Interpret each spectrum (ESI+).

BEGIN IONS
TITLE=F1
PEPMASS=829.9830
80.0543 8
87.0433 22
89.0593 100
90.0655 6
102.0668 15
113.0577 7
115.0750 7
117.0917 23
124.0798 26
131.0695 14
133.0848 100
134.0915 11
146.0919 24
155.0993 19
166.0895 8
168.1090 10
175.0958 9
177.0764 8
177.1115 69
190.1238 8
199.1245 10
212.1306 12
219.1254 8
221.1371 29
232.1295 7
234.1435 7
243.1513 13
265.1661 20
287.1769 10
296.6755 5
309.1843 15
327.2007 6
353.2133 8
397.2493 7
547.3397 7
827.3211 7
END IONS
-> Low-mass fragments fit 89.0593 C4H9O2+, 87.0433 C4H7O2+. Commonly read as 89.0593 (polyethylene glycol unit), though other structures fit. Retention 255 s.

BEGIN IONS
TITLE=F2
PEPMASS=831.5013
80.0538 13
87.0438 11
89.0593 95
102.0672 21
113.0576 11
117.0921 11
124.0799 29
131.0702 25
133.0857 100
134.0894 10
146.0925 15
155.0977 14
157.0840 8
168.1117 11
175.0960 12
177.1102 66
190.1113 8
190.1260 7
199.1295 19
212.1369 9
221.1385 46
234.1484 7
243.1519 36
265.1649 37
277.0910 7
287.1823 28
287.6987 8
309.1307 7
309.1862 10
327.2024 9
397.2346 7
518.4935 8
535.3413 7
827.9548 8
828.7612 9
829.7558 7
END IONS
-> Tentative composition C48H72NaO10+. This ion alone may not settle the call. Estimated probability 0.56. Retention 256 s.
Assigned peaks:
  87.0438 C4H7O2+
  113.0576 C4H10NaO2+
  117.0921 C6H13O2+
  131.0702 C6H11O3+
  157.0840 C6H14NaO3+
  175.0960 C8H15O4+
  199.1295 C9H20NaO3+
  265.1649 C12H25O6+
  309.1862 C21H25O2+
  327.2024 C14H31O8+

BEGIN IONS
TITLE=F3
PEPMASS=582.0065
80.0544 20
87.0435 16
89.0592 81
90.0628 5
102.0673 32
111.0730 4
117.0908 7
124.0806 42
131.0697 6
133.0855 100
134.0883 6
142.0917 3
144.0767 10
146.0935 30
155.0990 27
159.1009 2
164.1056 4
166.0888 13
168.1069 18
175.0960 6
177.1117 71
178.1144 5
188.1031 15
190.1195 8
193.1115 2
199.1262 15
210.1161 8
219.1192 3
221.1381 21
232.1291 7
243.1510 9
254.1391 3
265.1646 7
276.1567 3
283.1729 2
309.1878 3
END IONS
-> Low-mass fragments fit 89.0592 C4H9O2+, 87.0435 C4H7O2+. Commonly read as 89.0592 (polyethylene glycol unit), though other structures fit. Retention 257 s.

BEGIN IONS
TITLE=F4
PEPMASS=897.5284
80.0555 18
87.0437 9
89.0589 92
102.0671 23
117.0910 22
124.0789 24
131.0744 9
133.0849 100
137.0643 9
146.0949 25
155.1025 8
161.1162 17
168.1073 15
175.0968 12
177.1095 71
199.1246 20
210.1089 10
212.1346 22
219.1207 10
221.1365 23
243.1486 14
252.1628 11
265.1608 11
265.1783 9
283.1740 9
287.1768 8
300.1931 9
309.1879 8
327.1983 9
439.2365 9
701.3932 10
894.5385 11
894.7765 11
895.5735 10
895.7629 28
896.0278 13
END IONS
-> Low-mass fragments fit 89.0589 C4H9O2+, 87.0437 C4H7O2+. Commonly read as 89.0589 (polyethylene glycol unit), though other structures fit. Retention 258 s.

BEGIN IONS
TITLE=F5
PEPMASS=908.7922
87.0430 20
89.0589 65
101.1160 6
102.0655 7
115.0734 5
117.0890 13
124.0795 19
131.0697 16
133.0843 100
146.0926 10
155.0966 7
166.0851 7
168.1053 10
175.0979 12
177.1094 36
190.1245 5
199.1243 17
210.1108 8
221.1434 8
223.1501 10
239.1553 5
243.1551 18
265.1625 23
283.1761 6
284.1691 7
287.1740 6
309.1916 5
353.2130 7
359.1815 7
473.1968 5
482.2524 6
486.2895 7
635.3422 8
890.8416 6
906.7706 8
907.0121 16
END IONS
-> Low-mass fragments fit 89.0589 C4H9O2+, 87.0430 C4H7O2+. Commonly read as 89.0589 (polyethylene glycol unit), though other structures fit. Retention 259 s.

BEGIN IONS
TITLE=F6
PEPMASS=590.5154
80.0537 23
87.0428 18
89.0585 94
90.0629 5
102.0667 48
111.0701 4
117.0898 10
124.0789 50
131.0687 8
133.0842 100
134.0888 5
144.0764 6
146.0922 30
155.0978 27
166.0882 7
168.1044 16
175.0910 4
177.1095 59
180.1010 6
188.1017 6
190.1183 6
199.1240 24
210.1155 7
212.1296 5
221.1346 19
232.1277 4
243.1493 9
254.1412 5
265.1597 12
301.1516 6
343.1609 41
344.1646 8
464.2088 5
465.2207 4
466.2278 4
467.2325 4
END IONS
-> Low-mass fragments fit 89.0585 C4H9O2+, 87.0428 C4H7O2+. Commonly read as 89.0585 (polyethylene glycol unit), though other structures fit. Retention 259 s.

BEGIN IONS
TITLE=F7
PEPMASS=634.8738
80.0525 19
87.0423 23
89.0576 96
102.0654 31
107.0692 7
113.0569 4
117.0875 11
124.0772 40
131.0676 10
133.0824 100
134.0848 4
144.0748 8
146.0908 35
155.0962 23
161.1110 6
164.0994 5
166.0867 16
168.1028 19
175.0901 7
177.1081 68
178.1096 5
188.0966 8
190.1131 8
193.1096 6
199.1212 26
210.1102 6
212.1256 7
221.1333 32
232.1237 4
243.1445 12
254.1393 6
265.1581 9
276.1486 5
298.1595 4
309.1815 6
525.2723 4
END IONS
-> Low-mass fragments fit 124.0772 C7H10NO+, 107.0692 C4H11O3+. Retention 262 s.

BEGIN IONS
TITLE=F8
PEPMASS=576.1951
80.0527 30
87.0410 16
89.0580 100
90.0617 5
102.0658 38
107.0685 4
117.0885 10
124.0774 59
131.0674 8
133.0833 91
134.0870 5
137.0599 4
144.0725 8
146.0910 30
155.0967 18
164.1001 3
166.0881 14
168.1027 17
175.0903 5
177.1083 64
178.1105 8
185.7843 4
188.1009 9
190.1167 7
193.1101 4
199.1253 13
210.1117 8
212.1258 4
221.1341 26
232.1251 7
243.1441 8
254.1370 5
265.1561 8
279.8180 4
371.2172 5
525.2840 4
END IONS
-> Low-mass fragments fit 146.0910 C5H12N3O2+, 124.0774 C7H10NO+. Retention 263 s.

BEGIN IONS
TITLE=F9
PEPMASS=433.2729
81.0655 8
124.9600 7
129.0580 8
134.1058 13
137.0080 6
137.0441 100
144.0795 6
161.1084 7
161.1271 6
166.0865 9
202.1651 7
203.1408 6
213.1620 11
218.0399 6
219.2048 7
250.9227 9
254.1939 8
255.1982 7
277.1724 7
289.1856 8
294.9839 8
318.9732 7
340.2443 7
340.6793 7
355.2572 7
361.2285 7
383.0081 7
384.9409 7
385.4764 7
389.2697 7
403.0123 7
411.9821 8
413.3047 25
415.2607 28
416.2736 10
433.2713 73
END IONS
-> Tentative composition C25H33N6O+. This scan alone may not settle the call. Much of the strong signal is not assigned to this ion. Retention 288 s.

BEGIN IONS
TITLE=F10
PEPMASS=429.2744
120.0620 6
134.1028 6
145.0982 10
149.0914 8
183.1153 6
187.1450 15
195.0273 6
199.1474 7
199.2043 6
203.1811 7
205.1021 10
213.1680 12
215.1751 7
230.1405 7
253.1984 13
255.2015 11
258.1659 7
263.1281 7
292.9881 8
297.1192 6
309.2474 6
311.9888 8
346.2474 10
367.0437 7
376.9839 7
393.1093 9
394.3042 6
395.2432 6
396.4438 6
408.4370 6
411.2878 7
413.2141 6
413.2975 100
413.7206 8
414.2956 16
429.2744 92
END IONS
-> Low-mass fragments fit 149.0914 C5H13N2O3+. Retention 289 s.

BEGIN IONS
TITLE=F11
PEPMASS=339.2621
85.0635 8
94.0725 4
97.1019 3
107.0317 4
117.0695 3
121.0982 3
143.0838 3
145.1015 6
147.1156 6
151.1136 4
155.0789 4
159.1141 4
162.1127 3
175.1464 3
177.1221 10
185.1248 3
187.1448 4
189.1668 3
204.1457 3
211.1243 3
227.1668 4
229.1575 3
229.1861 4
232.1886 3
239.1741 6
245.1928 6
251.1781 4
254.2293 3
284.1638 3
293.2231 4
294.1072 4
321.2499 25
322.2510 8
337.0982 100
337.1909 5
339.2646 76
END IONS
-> Precursor loses H2O to 321.2499. Retention 315 s.

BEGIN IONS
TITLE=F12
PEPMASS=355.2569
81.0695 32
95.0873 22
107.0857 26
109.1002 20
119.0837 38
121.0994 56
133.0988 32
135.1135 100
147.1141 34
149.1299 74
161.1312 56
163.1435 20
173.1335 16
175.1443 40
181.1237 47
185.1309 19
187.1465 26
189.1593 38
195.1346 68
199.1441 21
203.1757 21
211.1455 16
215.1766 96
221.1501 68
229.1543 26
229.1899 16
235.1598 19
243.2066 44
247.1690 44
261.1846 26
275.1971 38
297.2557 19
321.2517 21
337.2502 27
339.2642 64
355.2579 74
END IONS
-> Candidate ion formulas, none certain: C19H35N2O4+ 0.58. If right, neutral C19H34N2O4, [M+H]+. Assuming C19H35N2O4+: main product ions: 337.2502 C19H33N2O3+, 297.2557 C17H33N2O2+, 275.1971 C13H27N2O4+, 261.1846 C17H25O2+, 247.1690 C16H23O2+, 243.2066 C13H27N2O2+, 229.1899 C12H25N2O2+, 229.1543 C11H21N2O3+, 221.1501 C9H21N2O4+, 215.1766 C11H23N2O2+, 211.1455 C11H19N2O2+, 203.1757 C10H23N2O2+, 199.1441 C10H19N2O2+, 195.1346 C7H19N2O4+, 189.1593 C9H21N2O2+, 187.1465 C14H19+, 185.1309 C14H17+, 181.1237 C11H17O2+, 175.1443 C8H19N2O2+, 173.1335 C13H17+, 163.1435 C7H19N2O2+, 161.1312 C12H17+, 149.1299 C6H17N2O2+, 147.1141 C6H15N2O2+, 135.1135 C5H15N2O2+, 133.0988 C5H13N2O2+, 109.1002 C8H13+, 107.0857 C8H11+, 81.0695 C6H9+. Retention 317 s.

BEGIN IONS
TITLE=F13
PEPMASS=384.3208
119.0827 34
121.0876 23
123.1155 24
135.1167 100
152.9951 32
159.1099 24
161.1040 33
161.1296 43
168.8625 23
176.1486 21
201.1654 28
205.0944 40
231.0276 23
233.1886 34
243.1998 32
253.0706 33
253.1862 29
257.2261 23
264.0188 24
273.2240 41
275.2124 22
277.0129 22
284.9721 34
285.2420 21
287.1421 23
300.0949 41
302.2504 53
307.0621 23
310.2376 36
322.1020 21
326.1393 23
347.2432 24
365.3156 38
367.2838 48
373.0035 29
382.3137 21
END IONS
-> Candidate ion formulas, none certain: C21H42N3O3+ 0.10. Retention 318 s.

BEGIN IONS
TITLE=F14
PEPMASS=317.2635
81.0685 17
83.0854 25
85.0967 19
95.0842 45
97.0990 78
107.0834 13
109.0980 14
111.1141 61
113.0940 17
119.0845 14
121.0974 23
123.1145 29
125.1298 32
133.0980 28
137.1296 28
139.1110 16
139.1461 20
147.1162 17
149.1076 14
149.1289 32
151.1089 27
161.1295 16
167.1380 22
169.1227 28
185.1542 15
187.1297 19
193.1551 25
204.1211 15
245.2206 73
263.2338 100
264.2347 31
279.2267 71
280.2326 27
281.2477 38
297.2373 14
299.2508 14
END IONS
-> Precursor loses 3 H2O to 263.2338. Low-mass fragments fit 83.0854 C6H11+. Retention 321 s.

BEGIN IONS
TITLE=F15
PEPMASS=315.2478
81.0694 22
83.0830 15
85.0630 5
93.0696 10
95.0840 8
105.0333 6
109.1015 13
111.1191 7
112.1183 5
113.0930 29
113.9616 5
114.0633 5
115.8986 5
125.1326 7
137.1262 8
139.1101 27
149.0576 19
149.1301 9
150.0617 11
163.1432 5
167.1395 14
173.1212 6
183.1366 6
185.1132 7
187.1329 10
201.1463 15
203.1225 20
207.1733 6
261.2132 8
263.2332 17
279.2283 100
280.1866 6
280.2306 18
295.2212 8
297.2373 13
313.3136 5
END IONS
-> Precursor loses H2O to 297.2373, 2 H2O to 279.2283. Low-mass fragments fit 125.1326 C9H17+, 109.1015 C8H13+. Retention 322 s.

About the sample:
Source: Homo sapiens
MS platform: impact
Study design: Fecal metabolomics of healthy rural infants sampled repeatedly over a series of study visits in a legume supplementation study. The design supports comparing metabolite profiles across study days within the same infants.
Extract: ethanol-water (9:1)
Clinical group: healthy
Material: feces
Method: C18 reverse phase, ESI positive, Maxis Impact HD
Time: day 18
Title: Malawi Legume Study
